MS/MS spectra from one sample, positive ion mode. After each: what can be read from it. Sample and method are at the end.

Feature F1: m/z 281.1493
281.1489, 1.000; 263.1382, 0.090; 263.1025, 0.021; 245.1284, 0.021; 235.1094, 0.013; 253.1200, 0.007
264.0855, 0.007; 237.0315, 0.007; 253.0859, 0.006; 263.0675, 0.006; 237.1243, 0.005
Best ion formula, uncertain: C14H21N2O4+. Another ion of the same compound would help confirm this. Estimated probability 0.79. tR 105 s.
Fragment ions: 245.1284: C14H17N2O2+ loss of 2 H2O | 263.1382: C14H19N2O3+ loss of H2O | 281.1489: C14H21N2O4+ (precursor)

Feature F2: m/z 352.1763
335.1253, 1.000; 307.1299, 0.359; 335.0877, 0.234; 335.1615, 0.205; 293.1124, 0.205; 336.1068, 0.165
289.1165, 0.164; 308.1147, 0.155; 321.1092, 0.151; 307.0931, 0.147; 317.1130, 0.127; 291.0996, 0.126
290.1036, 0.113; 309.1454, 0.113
Likely metal adduct ion. This scan alone may not settle the call. Estimated probability 0.72. tR 92 s.

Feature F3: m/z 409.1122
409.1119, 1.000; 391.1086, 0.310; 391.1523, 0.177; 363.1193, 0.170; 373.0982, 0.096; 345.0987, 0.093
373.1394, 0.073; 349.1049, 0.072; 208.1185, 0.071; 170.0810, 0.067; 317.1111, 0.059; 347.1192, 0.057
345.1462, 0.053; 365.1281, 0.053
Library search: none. No formula scored well. Low-mass fragments fit 170.0810 C8H12NO3+. tR 80 s.

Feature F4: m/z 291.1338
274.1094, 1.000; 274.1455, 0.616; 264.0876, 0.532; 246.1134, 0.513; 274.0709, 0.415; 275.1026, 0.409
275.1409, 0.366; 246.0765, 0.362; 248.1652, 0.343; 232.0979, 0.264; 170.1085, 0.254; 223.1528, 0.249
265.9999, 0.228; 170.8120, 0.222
Best ion formula, uncertain: C15H19N2O4+. This scan alone may not settle the call. tR 91 s.

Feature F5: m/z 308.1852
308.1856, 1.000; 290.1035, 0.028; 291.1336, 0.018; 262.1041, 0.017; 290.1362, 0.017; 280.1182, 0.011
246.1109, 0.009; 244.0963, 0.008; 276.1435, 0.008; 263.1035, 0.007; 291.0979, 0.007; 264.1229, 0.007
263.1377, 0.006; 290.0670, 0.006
Likely metal adduct ion. This scan alone may not settle the call. Estimated probability 0.78. tR 103 s.

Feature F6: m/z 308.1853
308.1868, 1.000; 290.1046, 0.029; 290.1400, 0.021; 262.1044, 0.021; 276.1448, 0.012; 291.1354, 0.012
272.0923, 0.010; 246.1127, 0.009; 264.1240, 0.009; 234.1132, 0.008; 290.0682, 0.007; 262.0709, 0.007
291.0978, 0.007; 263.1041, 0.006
Reads as calcium adduct ion (CaC12H29N4ONa+). Estimated probability 0.60. tR 93 s.

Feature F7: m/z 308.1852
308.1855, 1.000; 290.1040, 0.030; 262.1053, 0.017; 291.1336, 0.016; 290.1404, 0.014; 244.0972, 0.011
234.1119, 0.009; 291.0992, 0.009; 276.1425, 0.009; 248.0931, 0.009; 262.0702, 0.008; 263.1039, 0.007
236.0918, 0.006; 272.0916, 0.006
Likely metal adduct ion. This scan alone may not settle the call. Estimated probability 0.78. tR 88 s.

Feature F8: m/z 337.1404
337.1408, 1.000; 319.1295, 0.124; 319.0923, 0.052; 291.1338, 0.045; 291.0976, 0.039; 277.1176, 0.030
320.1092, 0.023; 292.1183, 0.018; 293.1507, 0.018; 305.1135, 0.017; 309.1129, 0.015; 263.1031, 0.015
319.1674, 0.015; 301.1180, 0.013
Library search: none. No formula scored well. Neutral losses: H2O to 319.1295, CH3NO to 292.1183, CH2O2 to 291.1338, C2H6O to 291.0976. tR 104 s.

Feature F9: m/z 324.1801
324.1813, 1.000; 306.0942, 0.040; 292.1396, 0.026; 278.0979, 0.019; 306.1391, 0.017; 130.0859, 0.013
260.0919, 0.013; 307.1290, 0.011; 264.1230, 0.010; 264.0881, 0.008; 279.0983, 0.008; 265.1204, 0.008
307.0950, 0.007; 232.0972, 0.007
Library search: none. No formula scored well. Low-mass fragments fit 130.0859 C6H12NO2+. tR 79 s.

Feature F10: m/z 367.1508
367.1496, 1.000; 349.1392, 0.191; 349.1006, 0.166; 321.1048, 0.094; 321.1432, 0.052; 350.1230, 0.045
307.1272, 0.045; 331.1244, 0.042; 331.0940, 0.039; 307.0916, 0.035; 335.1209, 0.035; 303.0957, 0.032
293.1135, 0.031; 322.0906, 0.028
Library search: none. No formula scored well. Neutral losses: NH3 to 350.1230, H2O to 349.1392. tR 109 s.

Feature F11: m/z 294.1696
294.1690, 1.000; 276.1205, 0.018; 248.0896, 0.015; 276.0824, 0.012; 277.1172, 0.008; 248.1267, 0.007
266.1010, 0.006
Likely metal adduct ion. This scan alone may not settle the call. Estimated probability 0.70. tR 108 s.

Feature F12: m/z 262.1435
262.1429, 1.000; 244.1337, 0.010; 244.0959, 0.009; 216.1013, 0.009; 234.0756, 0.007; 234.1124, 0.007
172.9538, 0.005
The ion is C15H20NO3+. This scan alone may not settle the call. tR 97 s.

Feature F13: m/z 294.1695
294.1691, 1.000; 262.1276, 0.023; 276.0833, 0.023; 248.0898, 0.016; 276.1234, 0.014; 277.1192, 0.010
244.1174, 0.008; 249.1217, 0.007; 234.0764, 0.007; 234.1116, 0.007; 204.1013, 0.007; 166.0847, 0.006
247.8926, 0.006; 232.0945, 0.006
Likely metal adduct ion. This scan alone may not settle the call. Estimated probability 0.70. tR 78 s.

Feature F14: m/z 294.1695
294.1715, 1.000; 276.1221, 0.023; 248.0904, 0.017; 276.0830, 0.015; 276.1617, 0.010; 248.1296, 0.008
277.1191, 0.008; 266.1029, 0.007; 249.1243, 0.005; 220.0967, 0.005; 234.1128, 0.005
Likely metal adduct ion. This scan alone may not settle the call. Estimated probability 0.70. tR 101 s.

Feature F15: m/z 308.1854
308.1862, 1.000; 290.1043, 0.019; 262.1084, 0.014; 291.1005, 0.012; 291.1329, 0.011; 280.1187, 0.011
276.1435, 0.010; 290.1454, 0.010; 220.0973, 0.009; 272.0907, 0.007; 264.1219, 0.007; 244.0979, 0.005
Reads as calcium adduct ion (CaC12H29N4ONa+). Estimated probability 0.60. tR 78 s.

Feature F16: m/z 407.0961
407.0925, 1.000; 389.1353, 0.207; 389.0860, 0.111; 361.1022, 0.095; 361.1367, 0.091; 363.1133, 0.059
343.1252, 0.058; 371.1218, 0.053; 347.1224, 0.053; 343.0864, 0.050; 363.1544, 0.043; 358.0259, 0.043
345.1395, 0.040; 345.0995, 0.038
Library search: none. No formula scored well. Neutral losses: H2O to 389.0860. tR 79 s.

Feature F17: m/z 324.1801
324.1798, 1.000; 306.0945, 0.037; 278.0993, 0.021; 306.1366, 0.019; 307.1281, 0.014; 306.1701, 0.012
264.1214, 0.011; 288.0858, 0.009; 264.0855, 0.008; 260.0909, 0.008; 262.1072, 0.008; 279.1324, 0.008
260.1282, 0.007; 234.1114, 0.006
Best ion formula, uncertain: C17H26NO5+. The call may need more than this one scan. tR 103 s.

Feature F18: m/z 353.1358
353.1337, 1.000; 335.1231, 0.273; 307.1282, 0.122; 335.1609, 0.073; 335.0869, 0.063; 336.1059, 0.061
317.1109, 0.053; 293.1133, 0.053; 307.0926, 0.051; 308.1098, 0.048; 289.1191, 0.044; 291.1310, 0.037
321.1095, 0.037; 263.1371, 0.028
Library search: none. No formula scored well. Neutral losses: CH4O to 321.1095, C2H6O to 307.0926, C2H4O2 to 293.1133, CH2O2 + H2O to 289.1191. tR 111 s.

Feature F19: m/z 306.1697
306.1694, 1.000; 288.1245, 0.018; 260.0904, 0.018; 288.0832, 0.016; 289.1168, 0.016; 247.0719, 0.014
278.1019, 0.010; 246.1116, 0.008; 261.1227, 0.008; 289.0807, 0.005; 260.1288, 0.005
Best ion formula, uncertain: C17H24NO4+. This scan alone may not settle the call. tR 107 s.

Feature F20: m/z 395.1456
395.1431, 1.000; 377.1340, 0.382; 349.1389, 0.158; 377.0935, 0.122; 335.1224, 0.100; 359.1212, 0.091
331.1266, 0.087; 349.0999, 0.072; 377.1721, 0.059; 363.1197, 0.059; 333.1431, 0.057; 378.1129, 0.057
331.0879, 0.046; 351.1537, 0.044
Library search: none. No formula scored well. Neutral losses: H2O to 377.1340, CH4O to 363.1197, CH2O2 to 349.1389. tR 113 s.

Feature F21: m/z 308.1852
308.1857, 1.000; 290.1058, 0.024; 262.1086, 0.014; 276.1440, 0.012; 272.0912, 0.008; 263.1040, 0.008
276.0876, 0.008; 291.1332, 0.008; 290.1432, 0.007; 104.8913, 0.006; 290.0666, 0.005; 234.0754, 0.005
Reads as calcium adduct ion (CaC12H29N4ONa+). Estimated probability 0.60. tR 75 s.

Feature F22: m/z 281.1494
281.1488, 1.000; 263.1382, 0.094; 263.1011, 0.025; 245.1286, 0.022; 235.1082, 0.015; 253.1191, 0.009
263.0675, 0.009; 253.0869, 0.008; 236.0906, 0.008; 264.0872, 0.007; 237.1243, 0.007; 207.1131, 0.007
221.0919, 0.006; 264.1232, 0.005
Best ion formula, uncertain: C14H21N2O4+. The call may need more than this one scan. Estimated probability 0.68. tR 92 s.
Fragment ions: 221.0919: C11H13N2O3+ loss of C3H8O | 236.0906: C12H14NO4+ loss of C2H7N | 245.1286: C14H17N2O2+ loss of 2 H2O | 263.1382: C14H19N2O3+ loss of H2O | 281.1488: C14H21N2O4+ (precursor)

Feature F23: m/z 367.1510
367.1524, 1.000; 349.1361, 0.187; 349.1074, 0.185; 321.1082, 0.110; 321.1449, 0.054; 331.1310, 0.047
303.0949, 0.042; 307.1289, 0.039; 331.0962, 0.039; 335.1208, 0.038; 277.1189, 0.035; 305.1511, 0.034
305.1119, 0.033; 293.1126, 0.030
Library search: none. No formula scored well. Neutral losses: CH2O2 to 321.1449, C2H6O to 321.1082, C2H4O2 to 307.1289. tR 102 s.

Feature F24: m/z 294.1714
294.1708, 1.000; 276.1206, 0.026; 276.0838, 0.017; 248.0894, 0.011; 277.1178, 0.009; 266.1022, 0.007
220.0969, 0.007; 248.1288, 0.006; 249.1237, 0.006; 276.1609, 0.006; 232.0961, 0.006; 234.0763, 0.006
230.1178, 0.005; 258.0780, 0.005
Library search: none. No formula scored well. Neutral losses: H2O to 276.1609, C2H6O to 248.1288. tR 110 s.

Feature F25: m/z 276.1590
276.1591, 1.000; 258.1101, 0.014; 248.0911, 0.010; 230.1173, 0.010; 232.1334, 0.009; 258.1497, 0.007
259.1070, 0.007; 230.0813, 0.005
Best ion formula, uncertain: C16H22NO3+. The call may need more than this one scan. tR 109 s.

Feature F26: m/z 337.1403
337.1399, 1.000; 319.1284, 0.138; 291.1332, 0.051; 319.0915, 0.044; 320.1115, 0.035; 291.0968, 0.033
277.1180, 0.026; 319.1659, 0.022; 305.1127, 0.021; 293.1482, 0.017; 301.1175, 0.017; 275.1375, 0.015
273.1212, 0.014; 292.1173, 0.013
Best ion formula, uncertain: C16H21N2O6+. Estimated probability 0.85. tR 114 s.
Fragment ions: 273.1212: C15H17N2O3+ loss of CH2O2 + H2O | 275.1375: C15H19N2O3+ loss of CH2O3 | 277.1180: C14H17N2O4+ loss of C2H4O2 | 291.0968: C14H15N2O5+ loss of C2H6O | 291.1332: C15H19N2O4+ loss of CH2O2 | 292.1173: C15H18NO5+ loss of CH3NO | 293.1482: C15H21N2O4+ loss of CO2 | 301.1175: C16H17N2O4+ loss of 2 H2O | 305.1127: C15H17N2O5+ loss of CH4O | 319.1284: C16H19N2O5+ loss of H2O | 320.1115: C16H18NO6+ loss of NH3 | 337.1399: C16H21N2O6+ (precursor)

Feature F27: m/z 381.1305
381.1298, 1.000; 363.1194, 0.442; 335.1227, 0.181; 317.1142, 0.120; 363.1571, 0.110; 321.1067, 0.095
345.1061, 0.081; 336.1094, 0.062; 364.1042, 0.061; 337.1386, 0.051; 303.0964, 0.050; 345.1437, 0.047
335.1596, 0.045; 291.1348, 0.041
Likely metal adduct ion. Estimated probability 0.64. tR 91 s.

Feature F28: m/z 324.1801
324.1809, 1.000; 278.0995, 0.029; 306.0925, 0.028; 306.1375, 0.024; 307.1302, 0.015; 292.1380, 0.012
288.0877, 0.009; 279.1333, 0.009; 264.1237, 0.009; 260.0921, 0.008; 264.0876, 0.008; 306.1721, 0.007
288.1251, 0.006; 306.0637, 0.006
Best ion formula, uncertain: C17H26NO5+. The call may need more than this one scan. tR 91 s.

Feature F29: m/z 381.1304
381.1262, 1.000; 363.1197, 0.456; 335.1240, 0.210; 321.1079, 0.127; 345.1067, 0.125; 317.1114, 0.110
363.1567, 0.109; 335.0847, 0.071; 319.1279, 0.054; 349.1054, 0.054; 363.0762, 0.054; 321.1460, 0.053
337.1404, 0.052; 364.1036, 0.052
Likely metal adduct ion. Estimated probability 0.64. tR 86 s.

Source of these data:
Source given for the study: environmental samples
Instrument: Q Exactive
Material: deep seawater dissolved organic matter
Setting: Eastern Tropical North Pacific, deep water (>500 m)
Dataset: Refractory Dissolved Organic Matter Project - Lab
